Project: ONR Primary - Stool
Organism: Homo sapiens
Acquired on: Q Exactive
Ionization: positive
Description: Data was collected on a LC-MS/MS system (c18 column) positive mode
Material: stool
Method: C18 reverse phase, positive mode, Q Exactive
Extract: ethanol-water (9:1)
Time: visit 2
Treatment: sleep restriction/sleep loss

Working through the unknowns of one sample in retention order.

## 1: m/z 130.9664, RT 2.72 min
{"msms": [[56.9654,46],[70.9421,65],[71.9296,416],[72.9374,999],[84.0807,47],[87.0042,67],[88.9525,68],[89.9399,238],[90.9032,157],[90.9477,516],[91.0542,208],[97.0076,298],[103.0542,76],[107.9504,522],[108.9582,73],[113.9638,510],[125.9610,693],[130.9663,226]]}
Likely inorganic or metal-containing ion. Estimated probability 0.80.

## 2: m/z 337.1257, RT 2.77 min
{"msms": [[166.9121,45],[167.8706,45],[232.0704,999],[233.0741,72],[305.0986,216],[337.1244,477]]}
Likely formula C15H22O7 ([M+Na]+, ion C15H22NaO7+). Estimated probability 0.86.
Possible structures for C15H22O7 [M+Na]+ (probability): COc1cc(C=CCO)cc(OC)c1OC(CO)C(O)CO (in silico) (18%); none of these (82%)
Peak assignments: 337.1244 C15H22NaO7+ (precursor); 305.0986 C14H18NaO6+; 232.0704 C11H13NaO4+•

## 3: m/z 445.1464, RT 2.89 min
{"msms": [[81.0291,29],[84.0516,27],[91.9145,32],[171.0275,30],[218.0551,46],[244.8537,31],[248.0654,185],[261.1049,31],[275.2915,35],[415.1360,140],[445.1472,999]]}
Ion formula probably C21H26NaO9+. This scan alone may not settle the call. Estimated probability 0.78.
Peak assignments: 445.1472 C21H26NaO9+ (precursor); 415.1360 C20H24NaO8+; 248.0654 C11H13NaO5+•; 218.0551 C10H11NaO4+•

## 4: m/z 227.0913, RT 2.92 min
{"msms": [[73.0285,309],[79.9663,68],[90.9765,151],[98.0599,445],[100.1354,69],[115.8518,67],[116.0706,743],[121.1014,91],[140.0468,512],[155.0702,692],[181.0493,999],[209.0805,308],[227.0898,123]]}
Tentatively COc1cc(C(=O)CCO)cc(OC)c1O (C11H14O5, [M+H]+). Likely class: Organooxygen compounds. Estimated probability 0.56.
Possible structures for C11H14O5 [M+H]+ (probability): COc1cc(C(=O)CCO)cc(OC)c1O (56%); none of these (44%)
Peak assignments: 227.0898 C11H15O5+ (precursor); 209.0805 C11H13O4+; 181.0493 C9H9O4+; 155.0702 C8H11O3+; 140.0468 C7H8O3+•; 121.1014 C9H13+; 73.0285 C3H5O2+

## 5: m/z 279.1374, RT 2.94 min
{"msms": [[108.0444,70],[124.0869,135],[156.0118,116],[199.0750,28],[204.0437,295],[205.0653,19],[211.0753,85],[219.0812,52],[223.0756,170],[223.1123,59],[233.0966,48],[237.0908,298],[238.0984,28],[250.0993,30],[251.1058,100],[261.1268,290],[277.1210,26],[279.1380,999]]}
Likely formula C19H18O2 ([M+H]+, ion C19H19O2+). Estimated probability 0.73.
Possible structures for C19H18O2 [M+H]+ (probability): Oc1ccc2cc1-c1cc(ccc1O)CCC=CC=CC2 (26%); none of these (74%)
Peak assignments: 279.1380 C19H19O2+ (precursor); 261.1268 C19H17O+; 251.1058 C17H15O2+; 250.0993 C17H14O2+•; 237.0908 C16H13O2+; 233.0966 C17H13O+; 223.1123 C16H15O+; 223.0756 C15H11O2+; 219.0812 C16H11O+; 211.0753 C14H11O2+; 205.0653 C15H9O+; 199.0750 C13H11O2+

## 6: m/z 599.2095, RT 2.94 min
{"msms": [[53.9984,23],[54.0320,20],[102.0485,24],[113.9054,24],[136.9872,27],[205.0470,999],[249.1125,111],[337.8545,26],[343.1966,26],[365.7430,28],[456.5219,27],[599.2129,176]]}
Likely formula C29H36O12 ([M+Na]+, ion C29H36NaO12+). This scan alone may not settle the call. Estimated probability 0.92.
Peak assignments: 599.2129 C29H36NaO12+ (precursor); 249.1125 C14H17O4+; 205.0470 C9H10NaO4+

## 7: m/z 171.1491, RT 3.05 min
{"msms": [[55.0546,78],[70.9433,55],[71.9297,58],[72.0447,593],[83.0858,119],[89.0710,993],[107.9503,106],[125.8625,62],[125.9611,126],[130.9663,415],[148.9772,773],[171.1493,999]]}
Tentatively 3-Cyclohexyl-1,1-dimethylurea, CN(C)C(=O)NC1CCCCC1 (C9H18N2O, [M+H]+). Estimated probability 0.59.
Possible structures for C9H18N2O [M+H]+ (probability): 3-Cyclohexyl-1,1-dimethylurea, CN(C)C(=O)NC1CCCCC1 (59%); none of these (41%)
Peak assignments: 171.1493 C9H19N2O+ (precursor); 89.0710 C3H9N2O+; 83.0858 C6H11+; 72.0447 C3H6NO+; 55.0546 C4H7+

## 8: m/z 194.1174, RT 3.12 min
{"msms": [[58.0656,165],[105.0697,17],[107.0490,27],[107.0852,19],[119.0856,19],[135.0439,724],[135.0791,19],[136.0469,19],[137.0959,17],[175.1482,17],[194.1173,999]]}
Likely formula C11H16NO2 ([M]+, ion C11H16NO2+). Estimated probability 0.88.
Possible structures for C11H16NO2 [M]+ (probability): (4-carboxyphenyl)methyl-trimethylazanium, C[N+](C)(C)Cc1ccc(C(=O)O)cc1 (53%); (3-carboxyphenyl)methyl-trimethylazanium, C[N+](C)(C)Cc1cccc(C(=O)O)c1 (6%); none of these (41%)
Peak assignments: 194.1173 C11H16NO2+ (precursor); 135.0439 C8H7O2+; 58.0656 C3H8N+

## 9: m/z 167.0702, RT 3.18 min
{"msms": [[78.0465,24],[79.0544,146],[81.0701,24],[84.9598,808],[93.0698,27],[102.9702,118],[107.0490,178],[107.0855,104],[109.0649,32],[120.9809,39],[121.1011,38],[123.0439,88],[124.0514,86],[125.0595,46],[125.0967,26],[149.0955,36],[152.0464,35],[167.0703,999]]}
Ion formula C9H11O3+; adduct and structure open. This scan alone may not settle the call.

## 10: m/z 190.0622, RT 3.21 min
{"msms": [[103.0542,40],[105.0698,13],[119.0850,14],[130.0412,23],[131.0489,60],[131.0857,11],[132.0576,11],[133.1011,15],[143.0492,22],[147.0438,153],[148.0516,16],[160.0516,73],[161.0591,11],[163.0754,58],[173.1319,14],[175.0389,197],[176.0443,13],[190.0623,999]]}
Reads as calcium adduct ion (CaC5H14N2O3+). Estimated probability 0.51.

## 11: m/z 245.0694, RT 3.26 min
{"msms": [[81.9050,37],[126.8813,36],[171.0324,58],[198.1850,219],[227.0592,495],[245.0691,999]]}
Likely metal adduct ion. This scan alone may not settle the call. Estimated probability 0.90.

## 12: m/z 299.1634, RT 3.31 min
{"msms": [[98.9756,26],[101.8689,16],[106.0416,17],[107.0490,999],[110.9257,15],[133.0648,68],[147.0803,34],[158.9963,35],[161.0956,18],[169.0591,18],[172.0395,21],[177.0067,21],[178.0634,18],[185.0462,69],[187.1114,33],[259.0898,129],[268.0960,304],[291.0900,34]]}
Ion formula probably C19H23O3+. Estimated probability 0.60.
Peak assignments: 133.0648 C9H9O+; 107.0490 C7H7O+

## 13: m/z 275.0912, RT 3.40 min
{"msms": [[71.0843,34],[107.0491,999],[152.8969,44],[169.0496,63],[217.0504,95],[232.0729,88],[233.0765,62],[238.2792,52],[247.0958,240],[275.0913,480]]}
Likely phloretin, O=C(CCc1ccc(O)cc1)c1c(O)cc(O)cc1O (C15H14O5, [M+H]+). Estimated probability 0.74.
Possible structures for C15H14O5 [M+H]+ (probability): phloretin, O=C(CCc1ccc(O)cc1)c1c(O)cc(O)cc1O (74%); none of these (26%)
Peak assignments: 275.0913 C15H15O5+ (precursor); 247.0958 C14H15O4+; 217.0504 C12H9O4+; 169.0496 C8H9O4+ (*CC(=O)c1c(O)cc(O)cc1O); 107.0491 C7H7O+ hydroxybenzyl

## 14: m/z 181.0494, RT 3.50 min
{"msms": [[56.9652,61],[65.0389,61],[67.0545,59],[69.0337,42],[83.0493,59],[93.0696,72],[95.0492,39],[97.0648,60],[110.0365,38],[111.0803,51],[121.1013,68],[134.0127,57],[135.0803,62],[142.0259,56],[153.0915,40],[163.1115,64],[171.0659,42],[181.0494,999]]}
Likely formula C9H8O4 ([M+H]+, ion C9H9O4+).

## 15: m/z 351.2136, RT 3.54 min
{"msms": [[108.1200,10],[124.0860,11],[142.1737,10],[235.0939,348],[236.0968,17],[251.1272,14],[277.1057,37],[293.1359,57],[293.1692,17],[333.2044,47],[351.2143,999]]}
Likely formula C18H32O5 ([M+Na]+, ion C18H32NaO5+). Estimated probability 0.73.
Peak assignments: 351.2143 C18H32NaO5+ (precursor); 333.2044 C18H30NaO4+; 293.1359 C14H22NaO5+; 235.0939 C11H16NaO4+

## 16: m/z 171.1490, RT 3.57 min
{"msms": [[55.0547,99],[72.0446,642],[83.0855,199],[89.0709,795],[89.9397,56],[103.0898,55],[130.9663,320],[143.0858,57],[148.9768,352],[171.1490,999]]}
Tentatively 3-Cyclohexyl-1,1-dimethylurea, CN(C)C(=O)NC1CCCCC1 (C9H18N2O, [M+H]+). Estimated probability 0.58.
Possible structures for C9H18N2O [M+H]+ (probability): 3-Cyclohexyl-1,1-dimethylurea, CN(C)C(=O)NC1CCCCC1 (58%); none of these (42%)
Peak assignments: 171.1490 C9H19N2O+ (precursor); 89.0709 C3H9N2O+; 83.0855 C6H11+; 72.0446 C3H6NO+; 55.0547 C4H7+

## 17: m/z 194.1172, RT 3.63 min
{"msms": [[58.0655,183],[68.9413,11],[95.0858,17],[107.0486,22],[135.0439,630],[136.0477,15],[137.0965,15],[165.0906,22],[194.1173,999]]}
Tentatively (4-carboxyphenyl)methyl-trimethylazanium, C[N+](C)(C)Cc1ccc(C(=O)O)cc1 or a related isomer (C11H16NO2, [M]+). Estimated probability 0.52.
Possible structures for C11H16NO2 [M]+ (probability): (4-carboxyphenyl)methyl-trimethylazanium, C[N+](C)(C)Cc1ccc(C(=O)O)cc1 (27%); (3-carboxyphenyl)methyl-trimethylazanium, C[N+](C)(C)Cc1cccc(C(=O)O)c1 (6%); none of these (67%)
Peak assignments: 194.1173 C11H16NO2+ (precursor); 135.0439 C8H7O2+; 58.0655 C3H8N+

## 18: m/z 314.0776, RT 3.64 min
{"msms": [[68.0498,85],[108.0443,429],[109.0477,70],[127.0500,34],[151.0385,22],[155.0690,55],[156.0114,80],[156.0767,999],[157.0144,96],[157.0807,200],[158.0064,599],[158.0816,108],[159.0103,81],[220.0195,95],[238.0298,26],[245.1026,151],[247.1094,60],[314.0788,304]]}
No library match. No formula scored well. Fragments with one fitting formula: 156.0767 C6H10N3O2+, 108.0443 C6H6NO+, 68.0498 C4H6N+.

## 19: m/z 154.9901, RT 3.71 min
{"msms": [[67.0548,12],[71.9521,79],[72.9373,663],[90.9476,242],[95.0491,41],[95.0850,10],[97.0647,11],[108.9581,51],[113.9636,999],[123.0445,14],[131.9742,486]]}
Likely inorganic or metal-containing ion. Estimated probability 0.80.

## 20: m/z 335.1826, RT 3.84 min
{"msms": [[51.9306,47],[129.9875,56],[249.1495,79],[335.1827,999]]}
Ion formula probably C17H28NaO5+.

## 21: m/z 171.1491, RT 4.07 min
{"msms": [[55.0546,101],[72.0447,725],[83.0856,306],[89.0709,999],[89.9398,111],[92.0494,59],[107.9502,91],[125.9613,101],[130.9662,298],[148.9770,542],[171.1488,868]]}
Likely formula C9H18N2O ([M+H]+, ion C9H19N2O+). Estimated probability 0.88.
Possible structures for C9H18N2O [M+H]+ (probability): 3-Cyclohexyl-1,1-dimethylurea, CN(C)C(=O)NC1CCCCC1 (25%); none of these (75%)
Peak assignments: 171.1488 C9H19N2O+ (precursor); 92.0494 C6H6N+; 89.0709 C3H9N2O+; 83.0856 C6H11+; 72.0447 C3H6NO+; 55.0546 C4H7+

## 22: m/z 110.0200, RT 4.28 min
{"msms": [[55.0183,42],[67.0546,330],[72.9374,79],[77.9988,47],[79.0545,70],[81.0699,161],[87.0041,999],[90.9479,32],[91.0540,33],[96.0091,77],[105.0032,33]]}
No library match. No formula scored well.

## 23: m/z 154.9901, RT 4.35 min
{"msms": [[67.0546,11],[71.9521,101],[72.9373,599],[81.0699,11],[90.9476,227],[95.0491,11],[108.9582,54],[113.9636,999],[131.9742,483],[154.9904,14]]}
Likely inorganic or metal-containing ion. Estimated probability 0.80.

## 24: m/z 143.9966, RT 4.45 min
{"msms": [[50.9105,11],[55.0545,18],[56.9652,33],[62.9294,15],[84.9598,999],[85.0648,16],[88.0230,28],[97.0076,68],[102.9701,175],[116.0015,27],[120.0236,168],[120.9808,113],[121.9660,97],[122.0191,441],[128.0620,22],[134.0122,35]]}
Likely inorganic or metal-containing ion. This scan alone may not settle the call. Estimated probability 0.78.

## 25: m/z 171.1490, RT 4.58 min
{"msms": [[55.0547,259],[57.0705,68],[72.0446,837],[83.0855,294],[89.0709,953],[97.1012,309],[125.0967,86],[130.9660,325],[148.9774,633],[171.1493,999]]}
Tentatively 3-Cyclohexyl-1,1-dimethylurea, CN(C)C(=O)NC1CCCCC1 (C9H18N2O, [M+H]+). Estimated probability 0.57.
Possible structures for C9H18N2O [M+H]+ (probability): 3-Cyclohexyl-1,1-dimethylurea, CN(C)C(=O)NC1CCCCC1 (57%); none of these (43%)
Peak assignments: 171.1493 C9H19N2O+ (precursor); 125.0967 C8H13O+; 97.1012 C7H13+; 89.0709 C3H9N2O+; 83.0855 C6H11+; 72.0446 C3H6NO+; 57.0705 C4H9+; 55.0547 C4H7+
